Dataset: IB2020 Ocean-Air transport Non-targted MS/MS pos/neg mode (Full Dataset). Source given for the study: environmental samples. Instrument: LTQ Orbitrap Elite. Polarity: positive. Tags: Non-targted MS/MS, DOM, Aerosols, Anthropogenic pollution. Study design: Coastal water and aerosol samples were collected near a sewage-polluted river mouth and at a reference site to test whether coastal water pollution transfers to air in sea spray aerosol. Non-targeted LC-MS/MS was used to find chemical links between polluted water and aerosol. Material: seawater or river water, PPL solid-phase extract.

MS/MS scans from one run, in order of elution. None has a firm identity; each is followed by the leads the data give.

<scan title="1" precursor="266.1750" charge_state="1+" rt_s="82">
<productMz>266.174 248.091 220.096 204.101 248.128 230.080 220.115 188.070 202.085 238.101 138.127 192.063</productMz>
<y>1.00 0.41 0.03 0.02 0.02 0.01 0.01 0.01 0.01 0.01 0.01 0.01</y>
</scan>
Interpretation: Ion formula probably C15H24NO3+. The call may need more than this one scan.

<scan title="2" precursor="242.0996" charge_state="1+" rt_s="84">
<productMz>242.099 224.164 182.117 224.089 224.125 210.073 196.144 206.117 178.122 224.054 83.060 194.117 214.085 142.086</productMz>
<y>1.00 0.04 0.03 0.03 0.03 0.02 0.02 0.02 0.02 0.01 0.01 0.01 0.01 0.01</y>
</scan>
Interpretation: Composition C9H17NNaO5+; not identified further. This ion alone may not settle the call.

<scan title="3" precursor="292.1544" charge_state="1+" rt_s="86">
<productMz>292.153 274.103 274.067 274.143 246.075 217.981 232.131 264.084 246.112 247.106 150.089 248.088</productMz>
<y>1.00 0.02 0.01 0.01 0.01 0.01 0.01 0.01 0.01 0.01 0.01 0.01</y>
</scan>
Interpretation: Ion formula probably C16H22NO4+. This ion alone may not settle the call.

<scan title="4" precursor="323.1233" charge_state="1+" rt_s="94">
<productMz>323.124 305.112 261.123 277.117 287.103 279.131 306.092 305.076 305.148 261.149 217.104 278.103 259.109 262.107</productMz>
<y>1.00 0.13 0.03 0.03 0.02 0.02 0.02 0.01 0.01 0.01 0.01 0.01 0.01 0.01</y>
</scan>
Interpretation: Composition C15H19N2O6+; not identified further. This scan alone may not settle the call.
Peak formulas, by exact mass: 262.107 = C14H16NO4+ loss of CH3NO2 | 277.117 = C14H17N2O4+ loss of CH2O2 | 305.112 = C15H17N2O5+ loss of H2O | 323.124 = C15H19N2O6+ precursor

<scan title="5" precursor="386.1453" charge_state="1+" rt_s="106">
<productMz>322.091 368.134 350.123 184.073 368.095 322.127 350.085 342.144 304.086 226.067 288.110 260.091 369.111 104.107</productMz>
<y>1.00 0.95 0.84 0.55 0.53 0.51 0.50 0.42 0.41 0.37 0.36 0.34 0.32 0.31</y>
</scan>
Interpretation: Losses from the precursor: H2O to 368.134, 2 H2O to 350.123.

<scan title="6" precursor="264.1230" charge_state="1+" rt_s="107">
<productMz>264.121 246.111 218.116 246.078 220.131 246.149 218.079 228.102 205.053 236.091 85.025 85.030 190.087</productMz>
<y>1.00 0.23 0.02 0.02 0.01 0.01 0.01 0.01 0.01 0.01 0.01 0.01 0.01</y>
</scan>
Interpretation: C14H18NO4+; most likely C14H17NO4 as [M+H]+. No structure assigned.
Peak formulas, by exact mass: 218.116 = C13H16NO2+ loss of CH2O2 | 246.111 = C14H16NO3+ loss of H2O | 264.121 = C14H18NO4+ precursor

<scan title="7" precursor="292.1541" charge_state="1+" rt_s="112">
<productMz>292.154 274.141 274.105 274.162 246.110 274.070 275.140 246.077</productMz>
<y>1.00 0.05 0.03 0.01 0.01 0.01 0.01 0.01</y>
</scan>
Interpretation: Ion formula probably C16H22NO4+. This scan alone may not settle the call.

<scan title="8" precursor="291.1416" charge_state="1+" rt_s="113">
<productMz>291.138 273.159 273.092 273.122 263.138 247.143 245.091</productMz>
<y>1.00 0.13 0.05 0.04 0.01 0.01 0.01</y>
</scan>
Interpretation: Ion formula probably C11H24NaO7+. This ion alone may not settle the call.

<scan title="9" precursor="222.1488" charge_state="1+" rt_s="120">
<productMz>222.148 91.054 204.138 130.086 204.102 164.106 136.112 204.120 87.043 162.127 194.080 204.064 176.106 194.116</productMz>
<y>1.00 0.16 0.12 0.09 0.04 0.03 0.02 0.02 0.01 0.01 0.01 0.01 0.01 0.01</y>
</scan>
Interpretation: Composition C13H20NO2+; not identified further. This scan alone may not settle the call.
Peak formulas, by exact mass: 87.043 = C4H7O2+ | 91.054 = C7H7+ | 130.086 = C6H12NO2+ loss of C7H8 | 136.112 = C9H14N+ loss of C4H6O2 | 162.127 = C11H16N+ loss of C2H4O2 | 164.106 = C10H14NO+ loss of C3H6O | 176.106 = C11H14NO+ loss of C2H6O | 194.116 = C11H16NO2+ loss of C2H4 | 204.138 = C13H18NO+ loss of H2O | 222.148 = C13H20NO2+ precursor

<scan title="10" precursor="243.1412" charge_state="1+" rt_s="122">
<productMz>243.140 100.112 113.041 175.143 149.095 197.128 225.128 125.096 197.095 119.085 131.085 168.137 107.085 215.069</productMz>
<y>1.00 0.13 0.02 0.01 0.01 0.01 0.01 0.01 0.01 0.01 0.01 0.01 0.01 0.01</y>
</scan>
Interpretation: Unassigned.

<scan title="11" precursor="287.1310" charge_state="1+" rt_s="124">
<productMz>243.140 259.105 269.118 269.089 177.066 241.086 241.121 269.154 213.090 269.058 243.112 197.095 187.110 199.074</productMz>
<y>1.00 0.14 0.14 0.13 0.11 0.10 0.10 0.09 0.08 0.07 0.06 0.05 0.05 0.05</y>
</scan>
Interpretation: Losses from the precursor: H2O to 269.118, CO2 to 243.140. Candidate ion formulas, none certain: C14H23O4S+ (score 0.11, explains 27%).

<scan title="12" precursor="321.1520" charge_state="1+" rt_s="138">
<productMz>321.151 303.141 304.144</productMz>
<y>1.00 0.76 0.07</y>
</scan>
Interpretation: Ion formula probably C17H22NO5+. What was isolated is the M+1 isotope of that ion.

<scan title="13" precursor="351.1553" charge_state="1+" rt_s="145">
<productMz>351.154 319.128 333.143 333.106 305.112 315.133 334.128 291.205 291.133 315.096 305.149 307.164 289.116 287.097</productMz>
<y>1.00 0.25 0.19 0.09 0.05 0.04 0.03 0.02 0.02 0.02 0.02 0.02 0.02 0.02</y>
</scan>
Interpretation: Ion formula probably C17H23N2O6+.
Peak formulas, by exact mass: 289.116 = C15H17N2O4+ loss of C2H6O2 | 291.133 = C15H19N2O4+ loss of C2H4O2 | 305.112 = C15H17N2O5+ loss of C2H6O | 305.149 = C16H21N2O4+ loss of CH2O2 | 307.164 = C16H23N2O4+ loss of CO2 | 315.133 = C17H19N2O4+ loss of 2 H2O | 319.128 = C16H19N2O5+ loss of CH4O | 333.143 = C17H21N2O5+ loss of H2O | 334.128 = C17H20NO6+ loss of NH3 | 351.154 = C17H23N2O6+ precursor

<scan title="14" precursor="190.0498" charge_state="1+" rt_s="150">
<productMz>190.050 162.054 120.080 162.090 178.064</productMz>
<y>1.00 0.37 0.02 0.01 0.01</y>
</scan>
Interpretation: [M+H]+ of C10H7NO3; best candidate, uncertain: Kynurenic acid, O=C(O)c1cc(=O)c2ccccc2[nH]1.
Possible structures for C10H7NO3 [M+H]+ (probability): 61% Kynurenic acid, O=C(O)c1cc(=O)c2ccccc2[nH]1 | 5% 8-hydroxy-2-quinolinecarboxylic acid, O=C(O)c1ccc2cccc(O)c2n1 | 34% not listed
Peak formulas, by exact mass: 162.054 = C9H8NO2+ loss of CO | 190.050 = C10H8NO3+ precursor

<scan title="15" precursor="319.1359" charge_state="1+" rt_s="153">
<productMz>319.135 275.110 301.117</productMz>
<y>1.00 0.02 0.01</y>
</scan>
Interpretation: Ion formula probably C12H24NaO8+.

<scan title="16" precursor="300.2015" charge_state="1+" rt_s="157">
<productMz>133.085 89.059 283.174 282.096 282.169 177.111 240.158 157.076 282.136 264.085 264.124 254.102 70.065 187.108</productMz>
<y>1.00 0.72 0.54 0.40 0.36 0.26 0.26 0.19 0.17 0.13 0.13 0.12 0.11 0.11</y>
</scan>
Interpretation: [M+NH4]+ of C12H26O7; best candidate, uncertain: Hexaethylene glycol, OCCOCCOCCOCCOCCOCCO.

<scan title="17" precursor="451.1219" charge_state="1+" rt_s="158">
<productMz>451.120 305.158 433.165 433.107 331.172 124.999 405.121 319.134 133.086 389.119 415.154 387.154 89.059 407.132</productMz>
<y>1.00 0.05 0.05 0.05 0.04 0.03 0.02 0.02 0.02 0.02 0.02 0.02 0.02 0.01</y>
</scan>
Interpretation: Small ions: 133.086 C6H13O3+, 89.059 C4H9O2+.

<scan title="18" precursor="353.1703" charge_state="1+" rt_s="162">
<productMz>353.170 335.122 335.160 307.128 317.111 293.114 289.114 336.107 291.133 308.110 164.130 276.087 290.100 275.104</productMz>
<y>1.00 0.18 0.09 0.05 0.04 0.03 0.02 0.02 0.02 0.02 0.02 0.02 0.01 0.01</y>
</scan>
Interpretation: Composition C17H25N2O6+; not identified further. This ion alone may not settle the call.

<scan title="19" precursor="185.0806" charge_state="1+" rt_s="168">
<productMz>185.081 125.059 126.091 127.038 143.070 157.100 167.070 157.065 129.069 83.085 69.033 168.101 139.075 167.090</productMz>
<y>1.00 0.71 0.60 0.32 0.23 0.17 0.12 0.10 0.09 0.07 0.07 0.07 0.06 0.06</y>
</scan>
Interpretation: C9H13O4+; most likely C9H12O4 as [M+H]+. No structure assigned.
Peak formulas, by exact mass: 69.033 = C4H5O+ | 83.085 = C6H11+ | 125.059 = C7H9O2+ loss of C2H4O2 | 127.038 = C6H7O3+ loss of C3H6O | 139.075 = C8H11O2+ loss of CH2O2 | 143.070 = C7H11O3+ loss of C2H2O | 167.070 = C9H11O3+ loss of H2O | 185.081 = C9H13O4+ precursor

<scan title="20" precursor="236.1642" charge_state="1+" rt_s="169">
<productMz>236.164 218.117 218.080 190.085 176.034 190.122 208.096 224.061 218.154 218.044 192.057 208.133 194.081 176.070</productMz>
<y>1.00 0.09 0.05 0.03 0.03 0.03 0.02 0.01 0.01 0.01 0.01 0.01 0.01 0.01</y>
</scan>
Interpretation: Ion formula probably C14H22NO2+. This scan alone may not settle the call.

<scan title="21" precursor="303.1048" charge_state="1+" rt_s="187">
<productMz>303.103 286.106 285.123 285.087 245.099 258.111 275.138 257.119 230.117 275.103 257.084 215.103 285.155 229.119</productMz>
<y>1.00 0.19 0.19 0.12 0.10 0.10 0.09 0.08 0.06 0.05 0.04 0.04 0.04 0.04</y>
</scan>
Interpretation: Reads as calcium adduct ion (CaC11H23N2O3S+).

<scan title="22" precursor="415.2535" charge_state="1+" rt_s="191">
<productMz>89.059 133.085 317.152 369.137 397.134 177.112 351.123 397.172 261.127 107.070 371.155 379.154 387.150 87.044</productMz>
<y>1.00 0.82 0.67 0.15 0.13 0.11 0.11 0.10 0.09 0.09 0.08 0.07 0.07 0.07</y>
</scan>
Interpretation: [M+H]+ of C18H38O10; best candidate, uncertain: Nonaethylene glycol, OCCOCCOCCOCCOCCOCCOCCOCCOCCO. Class: Organooxygen compounds.
Possible structures for C18H38O10 [M+H]+ (probability): 57% Nonaethylene glycol, OCCOCCOCCOCCOCCOCCOCCOCCOCCO | 43% not listed
Peak formulas, by exact mass: 87.044 = C4H7O2+ | 89.059 = C4H9O2+ | 107.070 = C4H11O3+ | 133.085 = C6H13O3+ | 177.112 = C8H17O4+

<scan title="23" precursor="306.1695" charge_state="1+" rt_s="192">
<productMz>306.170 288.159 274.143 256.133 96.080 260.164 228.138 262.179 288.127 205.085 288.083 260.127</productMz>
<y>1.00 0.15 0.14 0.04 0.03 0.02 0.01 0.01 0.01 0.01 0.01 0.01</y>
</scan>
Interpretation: C17H24NO4+; most likely C17H23NO4 as [M+H]+. No structure assigned.
Possible structures for C17H23NO4 [M+H]+ (probability): 21% COC1CC=C2CCN3CCCC4(O)COC(=O)C=C4C23C1 | 6% COC1CC=C2CCN3CCCC4(CO)OC(=O)C=C4C23C1 | 4% CCC1=CC2CC3(OC(=O)C=C13)C1CCC(C(OC)OC)N21 | 3% COC(=O)CCC1CC2=CC(=O)OC23CC1N1CCCCC13 (in silico) | 66% not listed
Peak formulas, by exact mass: 96.080 = C6H10N+ | 205.085 = C12H13O3+ | 228.138 = C15H18NO+ loss of C2H6O3 | 256.133 = C16H18NO2+ loss of CH6O2 | 260.164 = C16H22NO2+ loss of CH2O2 | 262.179 = C16H24NO2+ loss of CO2 | 274.143 = C16H20NO3+ loss of CH4O | 306.170 = C17H24NO4+ precursor

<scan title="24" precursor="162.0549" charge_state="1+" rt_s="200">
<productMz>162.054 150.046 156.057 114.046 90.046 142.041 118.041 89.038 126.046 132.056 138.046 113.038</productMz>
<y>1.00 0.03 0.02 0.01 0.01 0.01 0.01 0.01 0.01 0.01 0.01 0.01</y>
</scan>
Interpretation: Composition C9H8NO2+; not identified further.

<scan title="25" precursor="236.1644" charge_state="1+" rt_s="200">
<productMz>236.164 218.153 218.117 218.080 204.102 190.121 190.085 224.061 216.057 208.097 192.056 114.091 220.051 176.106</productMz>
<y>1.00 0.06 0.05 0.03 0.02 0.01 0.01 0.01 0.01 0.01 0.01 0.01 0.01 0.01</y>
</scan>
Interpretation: C14H22NO2+; most likely C14H21NO2 as [M+H]+. No structure assigned.

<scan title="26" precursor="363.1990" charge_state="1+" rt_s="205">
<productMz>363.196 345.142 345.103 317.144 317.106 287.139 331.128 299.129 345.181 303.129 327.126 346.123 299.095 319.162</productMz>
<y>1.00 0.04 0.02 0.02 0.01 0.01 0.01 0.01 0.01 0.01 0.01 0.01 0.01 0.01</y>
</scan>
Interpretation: Ion formula probably C15H32NaO8+. This ion alone may not settle the call.

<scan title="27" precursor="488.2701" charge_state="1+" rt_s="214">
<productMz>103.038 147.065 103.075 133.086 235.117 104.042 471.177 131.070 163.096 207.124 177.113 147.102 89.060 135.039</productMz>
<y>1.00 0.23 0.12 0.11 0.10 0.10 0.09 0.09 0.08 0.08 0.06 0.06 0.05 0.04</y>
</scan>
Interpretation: C20H42NO12+; most likely C20H38O12 as [M+NH4]+. No structure assigned. Class: Carboxylic acids and derivatives.
Possible structures for C20H38O12 [M+NH4]+ (probability): 15% CCOC(=O)COCCOCCOCCOCCOCCOCCOCCOCC(=O)O (in silico) | 13% COC(=O)CCOCCOCCOCCOCCOCCOCCOCCOCC(=O)O | 4% COC(=O)COCCOCCOCCOCCOCCOCCOCCOCC(=O)OC | 3% CC(=O)OCCOCCOCCOCCOCCOCCOCCOCCOCC(=O)O | 65% not listed
Peak formulas, by exact mass: 89.060 = C4H9O2+ | 103.038 = C4H7O3+ | 103.075 = C5H11O2+ | 131.070 = C6H11O3+ | 133.086 = C6H13O3+ | 147.065 = C6H11O4+ | 147.102 = C7H15O3+ | 163.096 = C7H15O4+ | 235.117 = C10H19O6+

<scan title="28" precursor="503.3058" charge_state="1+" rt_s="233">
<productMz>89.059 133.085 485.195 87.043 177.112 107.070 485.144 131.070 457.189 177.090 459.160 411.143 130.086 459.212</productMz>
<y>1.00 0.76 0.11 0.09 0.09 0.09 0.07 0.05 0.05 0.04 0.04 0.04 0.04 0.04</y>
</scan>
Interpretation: Likely undecaethylene glycol, OCCOCCOCCOCCOCCOCCOCCOCCOCCOCCOCCO (C22H46O12, [M+H]+). Class: Organooxygen compounds. This scan alone may not settle the call.
Possible structures for C22H46O12 [M+H]+ (probability): 78% undecaethylene glycol, OCCOCCOCCOCCOCCOCCOCCOCCOCCOCCOCCO | 22% not listed
Peak formulas, by exact mass: 87.043 = C4H7O2+ | 89.059 = C4H9O2+ (piece *CCOCCO) | 107.070 = C4H11O3+ (piece *OCCOCCO) | 131.070 = C6H11O3+ | 133.085 = C6H13O3+ (piece *CCOCCOCCO) | 177.090 = C11H13O2+ | 177.112 = C8H17O4+ (piece *CCOCCOCCOCCO)

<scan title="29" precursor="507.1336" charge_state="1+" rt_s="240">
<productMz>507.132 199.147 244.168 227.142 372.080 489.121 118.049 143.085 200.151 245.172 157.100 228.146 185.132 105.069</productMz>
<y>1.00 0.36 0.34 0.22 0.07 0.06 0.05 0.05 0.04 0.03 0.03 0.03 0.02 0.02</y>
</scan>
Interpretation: Losses from the precursor: H2O to 489.121. Small ions: 157.100 C12H13+, 143.085 C11H11+, 118.049 C4H8NO3+.
